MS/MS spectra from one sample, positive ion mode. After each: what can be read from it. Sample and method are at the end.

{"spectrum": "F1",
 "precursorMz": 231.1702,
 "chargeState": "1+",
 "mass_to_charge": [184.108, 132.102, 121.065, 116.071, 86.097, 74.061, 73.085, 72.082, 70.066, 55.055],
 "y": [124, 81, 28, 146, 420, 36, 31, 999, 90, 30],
 "ann": ["", "C6H14NO2+ (C5H9NO lost)", "", "C5H10NO2+", "C5H12N+", "", "", "C4H10N+", "C4H8N+", ""]}
Result: [M+H]+ of C11H22N2O3; a weak lead is ValylIsoleucine, CCC(C)C(NC(=O)C(N)C(C)C)C(=O)O or something close to it. Eluted at 7.7 min.

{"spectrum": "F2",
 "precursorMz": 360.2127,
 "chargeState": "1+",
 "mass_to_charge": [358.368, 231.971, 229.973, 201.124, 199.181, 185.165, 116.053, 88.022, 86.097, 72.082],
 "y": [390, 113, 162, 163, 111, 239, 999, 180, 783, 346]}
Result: Best ion formula, uncertain: C16H30N3O6+. This spectrum alone may not be enough to confirm it. Some main peaks are unassigned, so the spectrum may be mixed. Eluted at 7.6 min.

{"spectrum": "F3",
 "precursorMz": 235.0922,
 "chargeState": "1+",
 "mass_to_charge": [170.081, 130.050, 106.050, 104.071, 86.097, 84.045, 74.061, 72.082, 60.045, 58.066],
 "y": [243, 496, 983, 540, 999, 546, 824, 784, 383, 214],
 "ann": ["", "C5H8NO3+", "C3H8NO3+", "C4H10NO2+", "C5H12N+", "C4H6NO+", "C3H8NO+", "C4H10N+", "C2H6NO+", "C3H8N+"]}
Result: Best ion formula, uncertain: C8H15N2O6+. This spectrum alone may not be enough to confirm it. Eluted at 7.6 min.
Possible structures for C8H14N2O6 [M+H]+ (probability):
  NC(CCC(=O)NC(CO)C(=O)O)C(=O)O, p=47%
  something else, p=53%

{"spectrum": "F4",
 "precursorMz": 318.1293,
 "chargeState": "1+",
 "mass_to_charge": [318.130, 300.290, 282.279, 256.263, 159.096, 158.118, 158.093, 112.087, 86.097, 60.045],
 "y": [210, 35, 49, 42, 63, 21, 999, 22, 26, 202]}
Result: Ranked ion formulas (unconfirmed): C12H20N3O7+, score 0.32. By mass alone: 158.093 C6H12N3O2+. Eluted at 7.4 min.

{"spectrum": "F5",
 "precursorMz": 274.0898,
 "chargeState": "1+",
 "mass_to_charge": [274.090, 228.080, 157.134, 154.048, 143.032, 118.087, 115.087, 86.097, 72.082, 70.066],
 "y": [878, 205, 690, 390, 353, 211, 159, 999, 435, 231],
 "ann": ["C9H17NNaO7+ (precursor)", "", "", "C5H9NNaO3+", "C4H8NaO4+", "C5H12NO2+", "", "C5H12N+", "C4H10N+", "C4H8N+"]}
Result: Likely CC(NC(C=O)C(O)C(O)C(O)CO)C(=O)O or a close isomer (C9H17NO7, [M+Na]+). Eluted at 7.8 min.
Possible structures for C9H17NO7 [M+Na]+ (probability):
  CC(NC(C=O)C(O)C(O)C(O)CO)C(=O)O, p=33%
  CC(NC1C(O)OC(CO)C(O)C1O)C(=O)O (in silico), p=3%
  something else, p=64%

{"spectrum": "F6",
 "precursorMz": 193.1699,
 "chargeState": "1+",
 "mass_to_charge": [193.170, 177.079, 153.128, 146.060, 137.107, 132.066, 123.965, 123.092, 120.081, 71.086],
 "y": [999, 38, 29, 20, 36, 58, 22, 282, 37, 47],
 "ann": ["C12H21N2+ (precursor)", "", "", "", "C8H13N2+ (C4H8 lost)", "", "", "C7H11N2+ (C5H10 lost)", "C8H10N+ (C4H11N lost)", "C5H11+"]}
Result: C12H21N2+; most likely C12H20N2 as [M+H]+. No structure assigned. Eluted at 7.6 min.

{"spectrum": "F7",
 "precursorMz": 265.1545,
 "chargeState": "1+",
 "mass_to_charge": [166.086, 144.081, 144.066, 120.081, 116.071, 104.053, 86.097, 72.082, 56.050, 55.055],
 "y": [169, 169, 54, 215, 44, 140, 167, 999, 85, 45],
 "ann": ["C9H12NO2+ (C5H9NO lost)", "C10H10N+", "C6H10NO3+", "C8H10N+", "C5H10NO2+", "", "C5H12N+", "C4H10N+", "C3H6N+", "C4H7+"]}
Result: Likely Valylphenylalanine, CC(C)C(N)C(=O)NC(Cc1ccccc1)C(=O)O or a close isomer (C14H20N2O3, [M+H]+). Eluted at 7.5 min.
Possible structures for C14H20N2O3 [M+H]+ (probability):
  Valylphenylalanine, CC(C)C(N)C(=O)NC(Cc1ccccc1)C(=O)O, p=36%
  something else, p=64%

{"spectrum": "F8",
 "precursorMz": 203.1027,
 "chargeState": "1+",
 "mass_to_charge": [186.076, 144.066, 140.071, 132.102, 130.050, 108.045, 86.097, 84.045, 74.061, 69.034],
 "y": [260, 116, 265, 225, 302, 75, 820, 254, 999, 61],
 "ann": ["C8H12NO4+ (NH3 lost)", "C6H10NO3+ (C2H5NO lost)", "C7H10NO2+ (CH5NO2 lost)", "C6H14NO2+ (C2HNO2 lost)", "C5H8NO3+ (C3H7NO lost)", "C6H6NO+ (C2H9NO3 lost)", "C5H12N+", "C4H6NO+", "C3H8NO+", "C4H5O+"]}
Result: C8H15N2O4+; most likely C8H14N2O4 as [M+H]+. No structure assigned. Class: Carboxylic acids and derivatives. Eluted at 7.8 min.
Possible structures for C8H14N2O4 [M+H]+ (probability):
  2-amino-5-oxo-5-(2-oxopropylamino)pentanoic acid, CC(=O)CNC(=O)CCC(N)C(=O)O, p=30%
  Coprine, NC(CCC(=O)NC1(O)CC1)C(=O)O, p=9%
  something else, p=61%

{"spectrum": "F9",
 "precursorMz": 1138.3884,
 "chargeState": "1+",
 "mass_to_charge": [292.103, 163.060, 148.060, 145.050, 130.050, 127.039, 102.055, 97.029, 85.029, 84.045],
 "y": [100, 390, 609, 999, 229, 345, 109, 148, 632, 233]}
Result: By mass alone: 145.050 C6H9O4+, 130.050 C5H8NO3+, 127.039 C6H7O3+, 102.055 C4H8NO2+, 97.029 C5H5O2+, 85.029 C4H5O2+, 84.045 C4H6NO+. Often a marker: 84.045 (glutamate or glutamine fragment); isomers are possible. Eluted at 7.4 min.

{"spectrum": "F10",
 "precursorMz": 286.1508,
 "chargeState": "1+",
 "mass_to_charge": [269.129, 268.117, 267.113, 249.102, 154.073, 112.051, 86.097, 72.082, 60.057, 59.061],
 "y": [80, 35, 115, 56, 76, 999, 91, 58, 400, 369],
 "ann": ["", "", "", "", "C5H8N5O+", "C4H6N3O+", "C5H12N+", "C4H10N+", "", "C2H7N2+"]}
Result: Best ion formula, uncertain: C11H20N5O4+. Eluted at 7.7 min.

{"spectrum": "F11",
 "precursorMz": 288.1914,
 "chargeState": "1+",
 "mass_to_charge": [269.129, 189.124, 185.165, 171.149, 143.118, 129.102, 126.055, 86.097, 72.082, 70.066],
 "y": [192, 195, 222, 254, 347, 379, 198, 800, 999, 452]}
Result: By mass alone: 171.149 C9H19N2O+, 143.118 C7H15N2O+, 129.102 C6H13N2O+, 126.055 C6H8NO2+, 86.097 C5H12N+. Often a marker: 86.097 (leucine or isoleucine immonium); isomers are possible. Eluted at 7.6 min.

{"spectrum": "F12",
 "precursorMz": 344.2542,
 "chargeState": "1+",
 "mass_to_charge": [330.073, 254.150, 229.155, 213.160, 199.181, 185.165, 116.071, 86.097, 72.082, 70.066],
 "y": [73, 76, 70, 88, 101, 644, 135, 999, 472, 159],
 "ann": ["", "", "C11H21N2O3+", "C11H21N2O2+", "C11H23N2O+", "C10H21N2O+", "C5H10NO2+", "C5H12N+", "C4H10N+", "C4H8N+"]}
Result: [M+H]+ of C17H33N3O4; a weak lead is Val-Leu-Ile, CCC(C)C(NC(=O)C(CC(C)C)NC(=O)C(N)C(C)C)C(=O)O or something close to it. Class: Polypeptides. Eluted at 7.5 min.
Possible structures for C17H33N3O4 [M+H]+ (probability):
  Val-Ile-Ile, CCC(C)C(NC(=O)C(NC(=O)C(N)C(C)C)C(C)CC)C(=O)O, p=6%
  Val-Ile-Leu, CCC(C)C(NC(=O)C(N)C(C)C)C(=O)NC(CC(C)C)C(=O)O, p=4%
  Val-Leu-Ile, CCC(C)C(NC(=O)C(CC(C)C)NC(=O)C(N)C(C)C)C(=O)O, p=3%
  something else, p=87%

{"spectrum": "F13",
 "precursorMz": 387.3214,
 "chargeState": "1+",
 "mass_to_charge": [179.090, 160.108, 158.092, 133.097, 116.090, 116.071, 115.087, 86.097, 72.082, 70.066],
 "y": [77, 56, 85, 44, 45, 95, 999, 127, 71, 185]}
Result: Ranked ion formulas (unconfirmed): C21H43N2O4+, score 0.91. Top candidate: [M+H]+ of C21H42N2O4. Under C21H43N2O4+: main product ions: 133.097 C5H13N2O2+, 116.071 C5H10NO2+, 115.087 C5H11N2O+, 86.097 C5H12N+, 72.082 C4H10N+, 70.066 C4H8N+. Eluted at 7.8 min.

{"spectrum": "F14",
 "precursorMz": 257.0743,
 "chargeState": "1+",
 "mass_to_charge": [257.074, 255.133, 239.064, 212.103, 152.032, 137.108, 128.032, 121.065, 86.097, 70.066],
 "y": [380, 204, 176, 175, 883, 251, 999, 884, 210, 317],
 "ann": ["C8H14N2NaO6+ (precursor)", "", "C8H12N2NaO5+ (H2O lost)", "", "C5H7NNaO3+", "", "C3H7NNaO3+", "C8H9O+", "C5H12N+", "C4H8N+"]}
Result: [M+Na]+ of C8H14N2O6, probably NC(CCC(=O)NC(CO)C(=O)O)C(=O)O. Class: Carboxylic acids and derivatives. Another ion of the same compound would help confirm this. Eluted at 7.8 min.

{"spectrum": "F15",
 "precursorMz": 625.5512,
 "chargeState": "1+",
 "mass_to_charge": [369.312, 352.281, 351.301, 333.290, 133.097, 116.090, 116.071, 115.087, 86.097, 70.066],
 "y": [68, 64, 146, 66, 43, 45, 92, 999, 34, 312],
 "ann": ["C21H41N2O3+", "", "C21H39N2O2+", "", "C5H13N2O2+", "", "C5H10NO2+", "C5H11N2O+", "", "C4H8N+"]}
Result: [M+H]+ of C37H72N2O5; a weak lead is CCCCCCCCCCCCCCCC(=O)OC(CCCCCCCCCCCCC)CC(=O)NC(CCCN)C(=O)O or something close to it. Eluted at 7.6 min.
Possible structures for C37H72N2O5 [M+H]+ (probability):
  CCCCCCCCCCCCCCCC(=O)OC(CCCCCCCCCCCCC)CC(=O)NC(CCCN)C(=O)O, p=42%
  CCCCCCCCCCCCCCCC(=O)OC(CCCCCCCC)CCCCCCC(=O)NC(CCCN)C(=O)O, p=4%
  something else, p=54%

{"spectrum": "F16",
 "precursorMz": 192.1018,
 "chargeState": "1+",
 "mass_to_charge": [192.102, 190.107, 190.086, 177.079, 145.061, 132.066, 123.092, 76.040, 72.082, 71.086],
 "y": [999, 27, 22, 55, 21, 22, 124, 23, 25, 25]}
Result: Best ion formula, uncertain: C11H14NO2+. Eluted at 7.7 min.

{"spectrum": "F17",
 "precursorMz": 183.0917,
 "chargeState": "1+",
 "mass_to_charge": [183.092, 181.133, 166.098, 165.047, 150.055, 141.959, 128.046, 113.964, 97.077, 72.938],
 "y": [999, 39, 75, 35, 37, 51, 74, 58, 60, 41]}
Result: Unassigned. Eluted at 7.8 min.

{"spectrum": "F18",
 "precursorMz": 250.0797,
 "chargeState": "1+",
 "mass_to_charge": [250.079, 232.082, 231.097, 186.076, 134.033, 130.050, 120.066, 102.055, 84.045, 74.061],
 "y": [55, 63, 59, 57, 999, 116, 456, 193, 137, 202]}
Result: By mass alone: 130.050 C5H8NO3+, 120.066 C4H10NO3+, 102.055 C4H8NO2+, 84.045 C4H6NO+. Eluted at 7.8 min.

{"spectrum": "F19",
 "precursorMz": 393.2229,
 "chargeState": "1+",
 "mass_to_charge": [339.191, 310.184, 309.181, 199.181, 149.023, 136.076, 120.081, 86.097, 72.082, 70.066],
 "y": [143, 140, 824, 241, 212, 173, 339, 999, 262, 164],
 "ann": ["C17H27N2O5+ (3 H2O lost)", "", "C16H25N2O4+ (CH8O4 lost)", "C11H23N2O+", "C8H5O3+", "C8H10NO+", "C8H10N+", "C5H12N+", "C4H10N+", "C4H8N+"]}
Result: C17H33N2O8+; most likely C17H32N2O8 as [M+H]+. No structure assigned. Class: Carboxylic acids and derivatives. Eluted at 7.6 min.

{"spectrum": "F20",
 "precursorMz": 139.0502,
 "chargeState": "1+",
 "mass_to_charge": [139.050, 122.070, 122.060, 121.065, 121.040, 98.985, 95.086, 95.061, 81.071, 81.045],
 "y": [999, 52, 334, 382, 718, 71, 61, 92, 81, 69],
 "ann": ["C6H7N2O2+ (precursor)", "", "", "", "C6H5N2O+ (H2O lost)", "", "", "C5H7N2+ (CO2 lost)", "", "C4H5N2+ (C2H2O2 lost)"]}
Result: Tentatively Urocanic acid, O=C(O)C=Cc1cnc[nH]1 (C6H6N2O2, [M+H]+). Eluted at 7.6 min.
Possible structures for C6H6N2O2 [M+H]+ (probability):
  Urocanic acid, O=C(O)C=Cc1cnc[nH]1, p=59%
  something else, p=41%

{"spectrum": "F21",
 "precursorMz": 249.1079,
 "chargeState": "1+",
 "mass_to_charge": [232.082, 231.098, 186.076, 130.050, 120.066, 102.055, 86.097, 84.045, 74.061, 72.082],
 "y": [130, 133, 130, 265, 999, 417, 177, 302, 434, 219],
 "ann": ["C9H14NO6+ (NH3 lost)", "C9H15N2O5+ (H2O lost)", "C8H12NO4+ (CH5NO2 lost)", "C5H8NO3+", "C4H10NO3+", "C4H8NO2+", "C5H12N+", "C4H6NO+", "C3H8NO+", "C4H10N+"]}
Result: Tentatively gamma-glutamylthreonine, CC(O)C(NC(=O)CCC(N)C(=O)O)C(=O)O (C9H16N2O6, [M+H]+). Eluted at 7.7 min.
Possible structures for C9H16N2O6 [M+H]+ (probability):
  gamma-glutamylthreonine, CC(O)C(NC(=O)CCC(N)C(=O)O)C(=O)O, p=66%
  something else, p=34%

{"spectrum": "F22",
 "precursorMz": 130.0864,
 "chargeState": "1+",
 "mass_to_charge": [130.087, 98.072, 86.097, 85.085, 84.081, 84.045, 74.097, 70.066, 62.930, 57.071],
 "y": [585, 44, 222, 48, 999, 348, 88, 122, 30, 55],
 "ann": ["C6H12NO2+ (precursor)", "", "C5H12N+ (CO2 lost)", "", "C5H10N+ (CH2O2 lost)", "C4H6NO+ (C2H6O lost)", "C4H12N+ (C2O2 lost)", "C4H8N+ (C2H4O2 lost)", "", "C4H9+ (C2H3NO2 lost)"]}
Result: Tentatively Pipecolic acid, O=C(O)C1CCCCN1 (C6H11NO2, [M+H]+). Eluted at 7.7 min.
Possible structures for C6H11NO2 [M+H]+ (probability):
  Pipecolic acid, O=C(O)C1CCCCN1, p=67%
  something else, p=33%

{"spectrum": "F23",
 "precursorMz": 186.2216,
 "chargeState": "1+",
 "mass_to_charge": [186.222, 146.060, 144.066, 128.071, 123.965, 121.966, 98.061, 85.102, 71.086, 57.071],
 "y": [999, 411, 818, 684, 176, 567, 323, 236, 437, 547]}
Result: Best ion formula, uncertain: C12H28N+. Some main peaks are unassigned, so the spectrum may be mixed. Eluted at 7.5 min.

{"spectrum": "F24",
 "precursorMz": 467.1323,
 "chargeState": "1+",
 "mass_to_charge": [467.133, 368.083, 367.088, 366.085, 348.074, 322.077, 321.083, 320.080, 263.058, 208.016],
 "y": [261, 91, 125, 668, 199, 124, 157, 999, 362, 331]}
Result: Not annotated. Eluted at 7.6 min.

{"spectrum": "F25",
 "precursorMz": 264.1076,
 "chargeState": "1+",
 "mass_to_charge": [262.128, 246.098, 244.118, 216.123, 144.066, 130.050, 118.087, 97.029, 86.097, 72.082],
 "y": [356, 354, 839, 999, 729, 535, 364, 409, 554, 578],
 "ann": ["", "C10H16NO6+ (H2O lost)", "", "", "C6H10NO3+", "C5H8NO3+", "C5H12NO2+", "C5H5O2+", "C5H12N+", "C4H10N+"]}
Result: Best ion formula, uncertain: C10H18NO7+. Eluted at 7.4 min.

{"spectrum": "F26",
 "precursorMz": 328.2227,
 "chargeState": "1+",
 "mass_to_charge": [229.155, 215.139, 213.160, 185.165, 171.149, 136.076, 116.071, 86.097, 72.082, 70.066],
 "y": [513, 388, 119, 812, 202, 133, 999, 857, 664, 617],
 "ann": ["C11H21N2O3+ (C5H9NO lost)", "C10H19N2O3+", "C11H21N2O2+", "C10H21N2O+", "C9H19N2O+", "C8H10NO+", "C5H10NO2+", "C5H12N+", "C4H10N+", "C4H8N+"]}
Result: [M+H]+ of C16H29N3O4; a weak lead is Leu-Val-Pro, CC(C)CC(N)C(=O)NC(C(=O)N1CCCC1C(=O)O)C(C)C or something close to it. Class: Carboxylic acids and derivatives. Eluted at 7.6 min.
Possible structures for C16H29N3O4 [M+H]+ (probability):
  Ile-Val-Pro, CCC(C)C(N)C(=O)NC(C(=O)N1CCCC1C(=O)O)C(C)C, p=10%
  Val-Ile-Pro, CCC(C)C(NC(=O)C(N)C(C)C)C(=O)N1CCCC1C(=O)O, p=8%
  Leu-Val-Pro, CC(C)CC(N)C(=O)NC(C(=O)N1CCCC1C(=O)O)C(C)C, p=6%
  Val-Leu-Pro, CC(C)CC(NC(=O)C(N)C(C)C)C(=O)N1CCCC1C(=O)O, p=4%
  something else, p=72%

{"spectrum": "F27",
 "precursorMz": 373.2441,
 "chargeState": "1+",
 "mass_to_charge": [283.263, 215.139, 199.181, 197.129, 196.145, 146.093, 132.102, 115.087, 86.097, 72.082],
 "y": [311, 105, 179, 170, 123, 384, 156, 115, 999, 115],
 "ann": ["", "C10H19N2O3+", "C11H23N2O+", "C10H17N2O2+", "C10H18N3O+", "C5H12N3O2+", "C6H14NO2+", "C5H11N2O+", "C5H12N+", "C4H10N+"]}
Result: Best ion formula, uncertain: C17H33N4O5+. Eluted at 7.6 min.

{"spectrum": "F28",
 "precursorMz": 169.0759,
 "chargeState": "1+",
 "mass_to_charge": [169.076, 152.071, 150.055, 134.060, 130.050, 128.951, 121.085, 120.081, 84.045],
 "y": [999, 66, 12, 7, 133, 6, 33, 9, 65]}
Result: By mass alone: 120.081 C8H10N+. Eluted at 7.5 min.

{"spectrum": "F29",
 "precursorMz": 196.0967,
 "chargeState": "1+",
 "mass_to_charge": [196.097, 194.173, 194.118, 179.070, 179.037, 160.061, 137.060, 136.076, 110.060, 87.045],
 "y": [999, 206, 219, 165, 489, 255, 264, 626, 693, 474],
 "ann": ["C10H14NO3+ (precursor)", "", "", "", "", "", "C8H9O2+ (C2H5NO lost)", "C8H10NO+ (C2H4O2 lost)", "C6H8NO+ (C4H6O2 lost)", "C4H7O2+"]}
Result: C10H14NO3+; most likely C10H13NO3 as [M+H]+. No structure assigned. Eluted at 7.6 min.
Possible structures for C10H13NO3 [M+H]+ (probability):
  Tyrosine methyl ester, COC(=O)C(N)Cc1ccc(O)cc1, p=24%
  something else, p=76%

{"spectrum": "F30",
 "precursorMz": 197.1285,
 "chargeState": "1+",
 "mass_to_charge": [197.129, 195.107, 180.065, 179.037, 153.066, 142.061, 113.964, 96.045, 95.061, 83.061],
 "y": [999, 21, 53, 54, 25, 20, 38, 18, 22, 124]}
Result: C10H17N2O2+; most likely C10H16N2O2 as [M+H]+. No structure assigned. Eluted at 7.4 min.

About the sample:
Organism or sample type: Streptomyces nojiriensis
Acquired on: Q Exactive HF
Material: culture extract
Strain: JCM 3382
Genotype: wild type
Genome: CP071139
Data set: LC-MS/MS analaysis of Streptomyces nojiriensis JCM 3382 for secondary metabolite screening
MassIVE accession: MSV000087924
